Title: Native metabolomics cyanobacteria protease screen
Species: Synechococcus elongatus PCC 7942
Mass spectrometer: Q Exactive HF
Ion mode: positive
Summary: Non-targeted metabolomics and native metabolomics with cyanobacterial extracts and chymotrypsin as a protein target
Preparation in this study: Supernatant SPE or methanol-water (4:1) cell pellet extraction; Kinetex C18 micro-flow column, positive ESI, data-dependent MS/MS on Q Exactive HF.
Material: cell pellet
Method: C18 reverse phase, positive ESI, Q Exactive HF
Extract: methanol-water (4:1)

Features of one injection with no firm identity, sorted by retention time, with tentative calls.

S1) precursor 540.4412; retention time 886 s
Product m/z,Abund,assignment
423.3624,3.12,
303.3321,7.37,
217.0841,8.81,
217.0576,10.41,
120.8830,2.82,
74.0971,100.00,C4H12N+
57.0705,11.00,C4H9+
Result: Ion formula probably C35H58NO3+.

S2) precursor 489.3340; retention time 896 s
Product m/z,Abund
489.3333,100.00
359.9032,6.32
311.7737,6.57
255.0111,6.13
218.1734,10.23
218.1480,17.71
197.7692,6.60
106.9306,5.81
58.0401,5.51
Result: Composition C31H46NaO3+; not identified further. Another ion of the same compound would help confirm this.

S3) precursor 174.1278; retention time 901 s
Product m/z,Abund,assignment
174.1278,100.00,precursor
169.0348,5.13,
159.1047,6.91,C11H13N+•
158.0969,3.02,C11H12N+ (CH4 lost)
146.0960,3.42,C10H12N+ (C2H4 lost)
145.0889,4.00,C10H11N+•
144.0812,2.76,C10H10N+ (C2H6 lost)
132.0809,21.70,C9H10N+ (C3H6 lost)
131.0728,2.03,
118.0655,10.04,C8H8N+ (C4H8 lost)
108.8878,1.61,
57.0705,1.69,C4H9+ (C8H7N lost)
Result: [M+H]+ of C12H15N, probably 2,2,4-Trimethyl-1,2-dihydroquinoline, CC1=CC(C)(C)Nc2ccccc21.
Candidates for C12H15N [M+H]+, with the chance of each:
- 0.86 2,2,4-Trimethyl-1,2-dihydroquinoline, CC1=CC(C)(C)Nc2ccccc21
- 0.14 none of these

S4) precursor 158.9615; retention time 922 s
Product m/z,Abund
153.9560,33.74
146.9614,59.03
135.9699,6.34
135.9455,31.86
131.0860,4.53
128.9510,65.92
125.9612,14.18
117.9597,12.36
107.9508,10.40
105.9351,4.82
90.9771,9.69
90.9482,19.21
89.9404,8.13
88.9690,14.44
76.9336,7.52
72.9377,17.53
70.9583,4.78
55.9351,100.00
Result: Likely inorganic or metal-containing ion.

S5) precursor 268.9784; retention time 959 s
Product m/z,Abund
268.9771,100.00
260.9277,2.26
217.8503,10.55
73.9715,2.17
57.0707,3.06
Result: Likely inorganic or metal-containing ion.

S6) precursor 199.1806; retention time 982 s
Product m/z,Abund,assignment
199.1798,62.16,precursor
181.1326,5.70,
154.0973,3.04,
141.1017,3.89,
139.1228,4.39,C8H15N2+ (C3H8O lost)
125.1071,4.54,C7H13N2+ (C4H10O lost)
100.0761,33.25,C5H10NO+ (C6H13N lost)
97.0760,5.06,C5H9N2+ (C6H14O lost)
86.0968,3.58,
85.0763,3.71,
84.0809,3.66,
83.0858,6.74,C6H11+ (C5H12N2O lost)
74.0970,100.00,C4H12N+ (C7H11NO lost)
72.0811,5.94,C4H10N+ (C7H13NO lost)
72.0447,4.97,C3H6NO+ (C8H17N lost)
70.0656,6.96,C4H8N+ (C7H15NO lost)
59.0610,3.80,
56.0502,10.83,C3H6N+ (C8H17NO lost)
Result: Likely formula C11H22N2O ([M+H]+, ion C11H23N2O+).
Candidates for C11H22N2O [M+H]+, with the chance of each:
- 0.20 3-cyclohexyl-1,1-diethylurea, CCN(CC)C(=O)NC1CCCCC1
- 0.80 none of these

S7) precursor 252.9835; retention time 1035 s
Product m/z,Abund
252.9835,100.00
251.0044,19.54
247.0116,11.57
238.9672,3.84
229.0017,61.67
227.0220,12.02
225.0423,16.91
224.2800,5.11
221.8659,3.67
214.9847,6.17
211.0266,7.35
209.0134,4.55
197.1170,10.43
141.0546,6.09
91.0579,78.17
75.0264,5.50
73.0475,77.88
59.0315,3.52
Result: Likely metal adduct ion.
